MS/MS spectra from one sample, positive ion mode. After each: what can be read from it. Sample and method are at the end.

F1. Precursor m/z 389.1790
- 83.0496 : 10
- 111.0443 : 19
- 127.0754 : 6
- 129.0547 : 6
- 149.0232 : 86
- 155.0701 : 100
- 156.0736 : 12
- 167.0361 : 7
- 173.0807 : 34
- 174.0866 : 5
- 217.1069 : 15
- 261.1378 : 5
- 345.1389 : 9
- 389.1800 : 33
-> [M+H]+ of C18H28O9; best candidate, uncertain: 1,4,7,14,17-pentaoxacyclotricosane-8,13,18,23-tetrone, O=C1CCCCC(=O)OCCOC(=O)CCCCC(=O)OCCOCCO1. Retention time: 10.5 min.
Fragment ions: 83.0496 C5H7O+ | 111.0443 C6H7O2+ | 127.0754 C7H11O2+ | 129.0547 C6H9O3+ | 149.0232 C8H5O3+ | 155.0701 C8H11O3+ | 173.0807 C8H13O4+ | 217.1069 C10H17O5+ | 389.1800 C18H29O9+ (precursor)
Structure candidates for C18H28O9 [M+H]+, most likely first: 1,4,7,14,17-pentaoxacyclotricosane-8,13,18,23-tetrone, O=C1CCCCC(=O)OCCOC(=O)CCCCC(=O)OCCOCCO1, p=0.65 | none of these, p=0.35

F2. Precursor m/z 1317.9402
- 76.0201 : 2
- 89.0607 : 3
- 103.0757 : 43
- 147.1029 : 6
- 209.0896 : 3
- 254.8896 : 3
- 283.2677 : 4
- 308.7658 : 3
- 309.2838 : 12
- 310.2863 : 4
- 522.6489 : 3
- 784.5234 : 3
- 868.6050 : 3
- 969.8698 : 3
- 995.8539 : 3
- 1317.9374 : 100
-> Fragments with one fitting formula: 147.1029 C7H15O3+, 89.0607 C4H9O2+. No confident formula. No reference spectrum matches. Retention time: 10.5 min.

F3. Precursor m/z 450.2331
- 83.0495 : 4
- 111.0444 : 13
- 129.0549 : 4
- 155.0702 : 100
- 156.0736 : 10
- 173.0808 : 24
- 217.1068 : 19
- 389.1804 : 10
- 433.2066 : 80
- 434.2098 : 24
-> Likely 1,4,7,14,17,20-hexaoxacyclohexacosane-8,13,21,26-tetrone, O=C1CCCCC(=O)OCCOCCOC(=O)CCCCC(=O)OCCOCCO1 (C20H32O10, [M+NH4]+). Class: Carboxylic acids and derivatives. Retention time: 10.5 min.
Fragment ions: 83.0495 C5H7O+ | 111.0444 C6H7O2+ | 129.0549 C6H9O3+ | 155.0702 C8H11O3+ | 173.0808 C8H13O4+ | 217.1068 C10H17O5+ | 389.1804 C18H29O9+ | 433.2066 C20H33O10+
Structure candidates for C20H32O10 [M+NH4]+, most likely first: 1,4,7,14,17,20-hexaoxacyclohexacosane-8,13,21,26-tetrone, O=C1CCCCC(=O)OCCOCCOC(=O)CCCCC(=O)OCCOCCO1, p=0.74 | none of these, p=0.26

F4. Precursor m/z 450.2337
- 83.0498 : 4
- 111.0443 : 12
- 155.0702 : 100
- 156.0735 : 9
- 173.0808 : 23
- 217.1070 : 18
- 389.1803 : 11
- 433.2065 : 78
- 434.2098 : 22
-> Likely 1,4,7,14,17,20-hexaoxacyclohexacosane-8,13,21,26-tetrone, O=C1CCCCC(=O)OCCOCCOC(=O)CCCCC(=O)OCCOCCO1 (C20H32O10, [M+NH4]+). Class: Carboxylic acids and derivatives. Retention time: 10.4 min.
Fragment ions: 83.0498 C5H7O+ | 111.0443 C6H7O2+ | 155.0702 C8H11O3+ | 173.0808 C8H13O4+ | 217.1070 C10H17O5+ | 389.1803 C18H29O9+ | 433.2065 C20H33O10+
Structure candidates for C20H32O10 [M+NH4]+, most likely first: 1,4,7,14,17,20-hexaoxacyclohexacosane-8,13,21,26-tetrone, O=C1CCCCC(=O)OCCOCCOC(=O)CCCCC(=O)OCCOCCO1, p=0.74 | none of these, p=0.26

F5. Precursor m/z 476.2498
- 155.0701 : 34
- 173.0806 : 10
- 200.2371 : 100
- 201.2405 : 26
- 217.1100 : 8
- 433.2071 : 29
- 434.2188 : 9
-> Candidate ion formulas, none certain: C22H38NO10+ (75% of fragment height). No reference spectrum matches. Retention time: 10.3 min.

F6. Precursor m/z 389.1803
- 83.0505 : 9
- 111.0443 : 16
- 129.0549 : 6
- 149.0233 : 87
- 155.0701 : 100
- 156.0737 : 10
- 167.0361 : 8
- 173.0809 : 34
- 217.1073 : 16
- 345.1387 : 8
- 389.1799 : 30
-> [M+H]+ of C18H28O9; best candidate, uncertain: 1,4,7,14,17-pentaoxacyclotricosane-8,13,18,23-tetrone, O=C1CCCCC(=O)OCCOC(=O)CCCCC(=O)OCCOCCO1. Retention time: 10.3 min.
Fragment ions: 83.0505 C5H7O+ | 111.0443 C6H7O2+ | 129.0549 C6H9O3+ | 149.0233 C8H5O3+ | 155.0701 C8H11O3+ | 173.0809 C8H13O4+ | 217.1073 C10H17O5+ | 389.1799 C18H29O9+ (precursor)
Structure candidates for C18H28O9 [M+H]+, most likely first: 1,4,7,14,17-pentaoxacyclotricosane-8,13,18,23-tetrone, O=C1CCCCC(=O)OCCOC(=O)CCCCC(=O)OCCOCCO1, p=0.65 | none of these, p=0.35

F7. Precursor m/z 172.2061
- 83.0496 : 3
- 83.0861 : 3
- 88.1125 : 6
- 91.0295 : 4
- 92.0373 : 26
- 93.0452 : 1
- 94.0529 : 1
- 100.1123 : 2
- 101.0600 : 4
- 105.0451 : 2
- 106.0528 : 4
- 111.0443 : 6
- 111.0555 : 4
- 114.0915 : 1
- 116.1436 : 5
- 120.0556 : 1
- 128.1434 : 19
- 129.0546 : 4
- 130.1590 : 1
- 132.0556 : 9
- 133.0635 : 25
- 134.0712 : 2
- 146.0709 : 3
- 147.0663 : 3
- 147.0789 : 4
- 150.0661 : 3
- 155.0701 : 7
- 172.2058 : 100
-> Ion formula probably C11H26N+. This spectrum alone may not be enough to confirm it. Retention time: 10.4 min.

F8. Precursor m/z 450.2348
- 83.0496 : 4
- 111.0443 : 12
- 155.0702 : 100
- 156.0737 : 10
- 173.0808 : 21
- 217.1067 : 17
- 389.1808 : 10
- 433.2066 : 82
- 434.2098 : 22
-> Likely 1,4,7,14,17,20-hexaoxacyclohexacosane-8,13,21,26-tetrone, O=C1CCCCC(=O)OCCOCCOC(=O)CCCCC(=O)OCCOCCO1 (C20H32O10, [M+NH4]+). Class: Carboxylic acids and derivatives. Retention time: 10.2 min.
Fragment ions: 83.0496 C5H7O+ | 111.0443 C6H7O2+ | 155.0702 C8H11O3+ | 173.0808 C8H13O4+ | 217.1067 C10H17O5+ | 389.1808 C18H29O9+ | 433.2066 C20H33O10+
Structure candidates for C20H32O10 [M+NH4]+, most likely first: 1,4,7,14,17,20-hexaoxacyclohexacosane-8,13,21,26-tetrone, O=C1CCCCC(=O)OCCOCCOC(=O)CCCCC(=O)OCCOCCO1, p=0.74 | none of these, p=0.26

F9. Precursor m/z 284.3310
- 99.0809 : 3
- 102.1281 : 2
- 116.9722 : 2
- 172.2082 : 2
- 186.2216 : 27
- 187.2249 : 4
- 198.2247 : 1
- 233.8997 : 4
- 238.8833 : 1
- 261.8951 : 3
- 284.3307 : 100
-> Ion formula probably C19H42N+. This scan alone may not settle the call. Retention time: 10.4 min.
Fragment ions: 102.1281 C6H16N+ | 186.2216 C12H28N+ | 284.3307 C19H42N+ (precursor)

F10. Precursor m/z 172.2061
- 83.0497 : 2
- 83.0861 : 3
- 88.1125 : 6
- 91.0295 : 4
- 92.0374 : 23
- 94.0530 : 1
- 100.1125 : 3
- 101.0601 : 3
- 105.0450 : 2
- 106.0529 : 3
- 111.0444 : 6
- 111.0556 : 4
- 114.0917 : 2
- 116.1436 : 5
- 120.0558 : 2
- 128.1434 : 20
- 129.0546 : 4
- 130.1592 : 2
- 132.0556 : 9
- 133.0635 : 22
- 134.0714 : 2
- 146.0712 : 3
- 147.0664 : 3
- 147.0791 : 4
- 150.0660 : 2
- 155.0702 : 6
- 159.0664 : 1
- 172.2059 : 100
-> Ion formula probably C11H26N+. This spectrum alone may not be enough to confirm it. Retention time: 10.2 min.

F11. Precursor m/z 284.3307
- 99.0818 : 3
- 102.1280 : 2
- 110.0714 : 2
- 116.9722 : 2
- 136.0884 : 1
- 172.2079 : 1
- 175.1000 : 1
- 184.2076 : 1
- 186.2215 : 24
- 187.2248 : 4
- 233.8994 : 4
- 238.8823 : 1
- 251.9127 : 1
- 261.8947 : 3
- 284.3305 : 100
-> Ion formula probably C19H42N+. This scan alone may not settle the call. Retention time: 10.3 min.
Fragment ions: 102.1280 C6H16N+ | 172.2079 C11H26N+ | 184.2076 C12H26N+ | 186.2215 C12H28N+ | 284.3305 C19H42N+ (precursor)

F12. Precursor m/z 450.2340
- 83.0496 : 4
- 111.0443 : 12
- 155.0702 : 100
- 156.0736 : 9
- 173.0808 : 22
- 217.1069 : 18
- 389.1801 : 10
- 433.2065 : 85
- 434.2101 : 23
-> Likely 1,4,7,14,17,20-hexaoxacyclohexacosane-8,13,21,26-tetrone, O=C1CCCCC(=O)OCCOCCOC(=O)CCCCC(=O)OCCOCCO1 (C20H32O10, [M+NH4]+). Retention time: 10.3 min.
Fragment ions: 83.0496 C5H7O+ | 111.0443 C6H7O2+ | 155.0702 C8H11O3+ | 173.0808 C8H13O4+ | 217.1069 C10H17O5+ | 389.1801 C18H29O9+ | 433.2065 C20H33O10+
Structure candidates for C20H32O10 [M+NH4]+, most likely first: 1,4,7,14,17,20-hexaoxacyclohexacosane-8,13,21,26-tetrone, O=C1CCCCC(=O)OCCOCCOC(=O)CCCCC(=O)OCCOCCO1, p=0.74 | none of these, p=0.26

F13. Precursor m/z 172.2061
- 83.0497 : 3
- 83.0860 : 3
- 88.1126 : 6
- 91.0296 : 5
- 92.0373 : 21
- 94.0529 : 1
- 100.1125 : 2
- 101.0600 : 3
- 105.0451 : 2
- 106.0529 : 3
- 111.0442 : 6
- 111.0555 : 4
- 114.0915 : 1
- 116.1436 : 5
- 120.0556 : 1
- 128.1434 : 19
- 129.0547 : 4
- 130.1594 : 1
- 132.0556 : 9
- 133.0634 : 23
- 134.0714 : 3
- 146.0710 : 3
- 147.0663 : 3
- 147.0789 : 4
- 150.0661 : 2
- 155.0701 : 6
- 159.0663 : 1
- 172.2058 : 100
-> Ion formula probably C11H26N+. This spectrum alone may not be enough to confirm it. Retention time: 10.5 min.

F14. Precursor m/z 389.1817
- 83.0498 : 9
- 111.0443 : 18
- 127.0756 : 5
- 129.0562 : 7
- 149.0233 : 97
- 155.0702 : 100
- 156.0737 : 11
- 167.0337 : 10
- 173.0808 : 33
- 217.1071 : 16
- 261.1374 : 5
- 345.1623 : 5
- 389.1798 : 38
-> [M+H]+ of C18H28O9; best candidate, uncertain: 1,4,7,14,17-pentaoxacyclotricosane-8,13,18,23-tetrone, O=C1CCCCC(=O)OCCOC(=O)CCCCC(=O)OCCOCCO1. Retention time: 10.2 min.
Fragment ions: 83.0498 C5H7O+ | 111.0443 C6H7O2+ | 127.0756 C7H11O2+ | 129.0562 C6H9O3+ | 149.0233 C8H5O3+ | 155.0702 C8H11O3+ | 167.0337 C8H7O4+ | 173.0808 C8H13O4+ | 217.1071 C10H17O5+ | 389.1798 C18H29O9+ (precursor)
Structure candidates for C18H28O9 [M+H]+, most likely first: 1,4,7,14,17-pentaoxacyclotricosane-8,13,18,23-tetrone, O=C1CCCCC(=O)OCCOC(=O)CCCCC(=O)OCCOCCO1, p=0.65 | none of these, p=0.35

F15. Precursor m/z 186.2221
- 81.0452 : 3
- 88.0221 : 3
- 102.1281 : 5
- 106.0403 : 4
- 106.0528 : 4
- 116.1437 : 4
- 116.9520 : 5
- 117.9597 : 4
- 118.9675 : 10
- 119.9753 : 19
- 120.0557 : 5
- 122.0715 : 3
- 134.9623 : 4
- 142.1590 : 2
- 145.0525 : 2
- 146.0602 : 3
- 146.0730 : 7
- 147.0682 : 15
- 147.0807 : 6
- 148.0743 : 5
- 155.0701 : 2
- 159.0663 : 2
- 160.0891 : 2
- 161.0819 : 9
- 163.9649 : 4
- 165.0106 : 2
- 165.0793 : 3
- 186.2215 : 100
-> Ion formula probably C12H28N+. May be an in-source fragment. Retention time: 10.3 min.

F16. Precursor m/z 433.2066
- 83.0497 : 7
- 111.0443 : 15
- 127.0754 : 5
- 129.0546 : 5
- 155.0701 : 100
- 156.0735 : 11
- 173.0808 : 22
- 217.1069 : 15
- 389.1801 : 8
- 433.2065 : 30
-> [M+H]+ of C20H32O10; best candidate, uncertain: 1,4,7,14,17,20-hexaoxacyclohexacosane-8,13,21,26-tetrone, O=C1CCCCC(=O)OCCOCCOC(=O)CCCCC(=O)OCCOCCO1. Class: Carboxylic acids and derivatives. Retention time: 10.4 min.
Fragment ions: 83.0497 C5H7O+ | 111.0443 C6H7O2+ | 127.0754 C7H11O2+ | 129.0546 C6H9O3+ | 155.0701 C8H11O3+ | 173.0808 C8H13O4+ | 217.1069 C10H17O5+ | 389.1801 C18H29O9+ | 433.2065 C20H33O10+ (precursor)
Structure candidates for C20H32O10 [M+H]+, most likely first: 1,4,7,14,17,20-hexaoxacyclohexacosane-8,13,21,26-tetrone, O=C1CCCCC(=O)OCCOCCOC(=O)CCCCC(=O)OCCOCCO1, p=0.67 | none of these, p=0.33

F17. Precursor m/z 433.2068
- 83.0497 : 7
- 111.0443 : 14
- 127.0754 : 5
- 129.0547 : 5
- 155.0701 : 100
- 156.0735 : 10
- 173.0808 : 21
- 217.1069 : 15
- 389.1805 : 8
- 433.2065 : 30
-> [M+H]+ of C20H32O10; best candidate, uncertain: 1,4,7,14,17,20-hexaoxacyclohexacosane-8,13,21,26-tetrone, O=C1CCCCC(=O)OCCOCCOC(=O)CCCCC(=O)OCCOCCO1. Class: Carboxylic acids and derivatives. Retention time: 10.2 min.
Fragment ions: 83.0497 C5H7O+ | 111.0443 C6H7O2+ | 127.0754 C7H11O2+ | 129.0547 C6H9O3+ | 155.0701 C8H11O3+ | 173.0808 C8H13O4+ | 217.1069 C10H17O5+ | 389.1805 C18H29O9+ | 433.2065 C20H33O10+ (precursor)
Structure candidates for C20H32O10 [M+H]+, most likely first: 1,4,7,14,17,20-hexaoxacyclohexacosane-8,13,21,26-tetrone, O=C1CCCCC(=O)OCCOCCOC(=O)CCCCC(=O)OCCOCCO1, p=0.67 | none of these, p=0.33

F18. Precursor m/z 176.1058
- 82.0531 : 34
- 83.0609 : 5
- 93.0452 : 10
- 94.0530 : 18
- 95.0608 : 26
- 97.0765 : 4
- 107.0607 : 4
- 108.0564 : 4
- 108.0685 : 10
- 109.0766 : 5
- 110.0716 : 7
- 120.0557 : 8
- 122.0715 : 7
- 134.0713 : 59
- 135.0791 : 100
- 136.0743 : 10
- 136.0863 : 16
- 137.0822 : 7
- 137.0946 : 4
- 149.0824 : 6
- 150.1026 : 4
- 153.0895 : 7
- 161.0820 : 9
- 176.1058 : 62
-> Fragments with one fitting formula: 109.0766 C6H9N2+. No confident formula. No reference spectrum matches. Retention time: 10.5 min.

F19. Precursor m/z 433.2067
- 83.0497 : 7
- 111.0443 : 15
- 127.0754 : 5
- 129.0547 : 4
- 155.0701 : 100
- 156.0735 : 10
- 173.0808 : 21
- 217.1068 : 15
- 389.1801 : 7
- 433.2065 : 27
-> [M+H]+ of C20H32O10; best candidate, uncertain: 1,4,7,14,17,20-hexaoxacyclohexacosane-8,13,21,26-tetrone, O=C1CCCCC(=O)OCCOCCOC(=O)CCCCC(=O)OCCOCCO1. Class: Carboxylic acids and derivatives. Retention time: 10.3 min.
Fragment ions: 83.0497 C5H7O+ | 111.0443 C6H7O2+ | 127.0754 C7H11O2+ | 129.0547 C6H9O3+ | 155.0701 C8H11O3+ | 173.0808 C8H13O4+ | 217.1068 C10H17O5+ | 389.1801 C18H29O9+ | 433.2065 C20H33O10+ (precursor)
Structure candidates for C20H32O10 [M+H]+, most likely first: 1,4,7,14,17,20-hexaoxacyclohexacosane-8,13,21,26-tetrone, O=C1CCCCC(=O)OCCOCCOC(=O)CCCCC(=O)OCCOCCO1, p=0.67 | none of these, p=0.33

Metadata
Organism: Homo sapiens
Acquired on: Q Exactive
Preparation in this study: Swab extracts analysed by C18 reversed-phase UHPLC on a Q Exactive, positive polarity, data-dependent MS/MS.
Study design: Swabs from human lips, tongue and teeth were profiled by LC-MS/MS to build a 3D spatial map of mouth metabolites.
Material: mouth swab
Method: C18 RP-UHPLC, Q Exactive, positive mode
Title: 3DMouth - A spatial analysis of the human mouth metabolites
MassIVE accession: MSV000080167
